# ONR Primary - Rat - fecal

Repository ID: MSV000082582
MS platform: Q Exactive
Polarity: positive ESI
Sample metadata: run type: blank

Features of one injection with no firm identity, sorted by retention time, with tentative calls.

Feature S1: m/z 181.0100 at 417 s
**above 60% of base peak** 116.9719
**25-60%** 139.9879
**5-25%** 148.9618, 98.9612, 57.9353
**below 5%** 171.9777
Reads as inorganic or metal-containing ion. Confidence 0.80.

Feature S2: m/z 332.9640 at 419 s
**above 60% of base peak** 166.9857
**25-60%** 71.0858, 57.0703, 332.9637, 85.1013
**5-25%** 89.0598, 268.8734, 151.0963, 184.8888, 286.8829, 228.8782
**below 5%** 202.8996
Reads as inorganic or metal-containing ion. A better scan would help confirm this. Confidence 0.78.

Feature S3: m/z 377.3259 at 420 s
**above 60% of base peak** 71.0858 [C5H11+], 89.0597, 57.0703 [C4H9+]
**25-60%** 85.1012 [C6H13+], 133.0858, 195.1226 [C8H19O5+]
**5-25%** 377.3276 [precursor]
**below 5%** 69.0704 [C5H9+], 99.1166, 177.1121, 151.0968
[M+H]+ of C21H44O5; a weak lead is 2-[2-[2-(2-tridecoxyethoxy)ethoxy]ethoxy]ethanol, CCCCCCCCCCCCCOCCOCCOCCOCCO or something close to it. Confidence 0.52.
Ranked candidates for C21H44O5 [M+H]+: 2-[2-[2-(2-tridecoxyethoxy)ethoxy]ethoxy]ethanol, CCCCCCCCCCCCCOCCOCCOCCOCCO, p=0.35; none of these, p=0.65

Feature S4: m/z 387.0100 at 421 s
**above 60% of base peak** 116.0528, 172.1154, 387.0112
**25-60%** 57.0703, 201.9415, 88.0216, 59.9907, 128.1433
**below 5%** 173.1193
Formula: undetermined. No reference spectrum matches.

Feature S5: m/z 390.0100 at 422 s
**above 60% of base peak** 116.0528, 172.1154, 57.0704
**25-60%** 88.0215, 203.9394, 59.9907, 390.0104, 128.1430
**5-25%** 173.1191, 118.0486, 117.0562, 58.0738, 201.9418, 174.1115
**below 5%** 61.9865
Formula: undetermined. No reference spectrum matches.

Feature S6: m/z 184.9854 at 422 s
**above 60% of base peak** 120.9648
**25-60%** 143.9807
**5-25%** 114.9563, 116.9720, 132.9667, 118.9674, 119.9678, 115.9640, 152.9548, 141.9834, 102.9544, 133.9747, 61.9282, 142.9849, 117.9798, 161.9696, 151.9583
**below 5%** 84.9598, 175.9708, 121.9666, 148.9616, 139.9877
Reads as inorganic or metal-containing ion. Confidence 0.80.

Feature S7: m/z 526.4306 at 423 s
**above 60% of base peak** 89.0597, 133.0859
**25-60%** 71.0859 [C5H11+], 57.0704 [C4H9+], 85.1013 [C6H13+]
**5-25%** 177.1120, 327.2005 [C14H31O8+], 509.4033 [C27H57O8+]
**below 5%** 87.0442, 111.1167
[M+NH4]+ of C27H56O8; a weak lead is CCCCCCCCCCCCCOCCOCCOCCOCCOCCOCCOCCO or something close to it. Confidence 0.70.
Ranked candidates for C27H56O8 [M+NH4]+: CCCCCCCCCCCCCOCCOCCOCCOCCOCCOCCOCCO, p=0.70; CC(C)CCCCCCCCCCOCCOCCOCCOCCOCCOCCOCCO, p=0.04; none of these, p=0.26

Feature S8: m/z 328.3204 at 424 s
**above 60% of base peak** 310.3098 [C20H40NO+]
**5-25%** 72.0446 [C3H6NO+], 311.3151, 263.8904, 235.8960
**below 5%** 114.0917 [C6H12NO+], 95.0160
[M+H]+ of C20H41NO2; a weak lead is 12-hydroxy-N,N-dimethyloctadecanamide, CCCCCCC(O)CCCCCCCCCCC(=O)N(C)C or something close to it. Confidence 0.51.
Ranked candidates for C20H41NO2 [M+H]+: 12-hydroxy-N,N-dimethyloctadecanamide, CCCCCCC(O)CCCCCCCCCCC(=O)N(C)C, p=0.42; none of these, p=0.58

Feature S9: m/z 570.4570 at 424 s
**above 60% of base peak** 89.0597 [C4H9O2+]
**25-60%** 133.0858 [C6H13O3+], 71.0858 [C5H11+], 57.0704 [C4H9+], 85.1013 [C6H13+]
**5-25%** 177.1121 [C8H17O4+], 371.2281 [C16H35O9+], 69.0704 [C5H9+]
**below 5%** 99.1172 [C7H15+], 117.0914 [C6H13O2+], 87.0443 [C4H7O2+]
[M+NH4]+ of C29H60O9; a weak lead is CCCCCCCCCCCCCOCCOCCOCCOCCOCCOCCOCCOCCO or something close to it. Class: Organooxygen compounds. Confidence 0.52.
Ranked candidates for C29H60O9 [M+NH4]+: CCCCCCCCCCCCCOCCOCCOCCOCCOCCOCCOCCOCCO, p=0.41; CC(C)CCCCCCCCCCOCCOCCOCCOCCOCCOCCOCCOCCO, p=0.10; none of these, p=0.49

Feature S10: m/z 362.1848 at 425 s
**above 60% of base peak** 347.1617 [C21H21N3O2+•]
**25-60%** 362.1857 [precursor]
**5-25%** 348.1655
Ion formula probably C22H24N3O2+. Confidence 0.57.

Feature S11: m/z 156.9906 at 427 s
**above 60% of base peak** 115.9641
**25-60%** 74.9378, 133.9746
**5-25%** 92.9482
Reads as inorganic or metal-containing ion. Confidence 0.80.

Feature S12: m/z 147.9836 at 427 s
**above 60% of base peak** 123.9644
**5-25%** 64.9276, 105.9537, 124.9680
Reads as inorganic or metal-containing ion. Confidence 0.80.

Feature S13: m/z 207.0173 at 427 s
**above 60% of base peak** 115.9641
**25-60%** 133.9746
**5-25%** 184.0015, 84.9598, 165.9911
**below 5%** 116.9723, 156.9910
Reads as inorganic or metal-containing ion. Confidence 0.80.

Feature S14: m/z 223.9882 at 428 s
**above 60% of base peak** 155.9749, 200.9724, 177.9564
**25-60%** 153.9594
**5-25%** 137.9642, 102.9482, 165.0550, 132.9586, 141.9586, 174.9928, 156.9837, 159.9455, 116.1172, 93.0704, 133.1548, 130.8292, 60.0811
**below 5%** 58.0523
Reads as inorganic or metal-containing ion. Confidence 0.80.

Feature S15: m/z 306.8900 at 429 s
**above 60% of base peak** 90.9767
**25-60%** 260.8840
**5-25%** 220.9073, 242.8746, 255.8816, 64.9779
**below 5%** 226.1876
Reads as inorganic or metal-containing ion. Confidence 0.80.
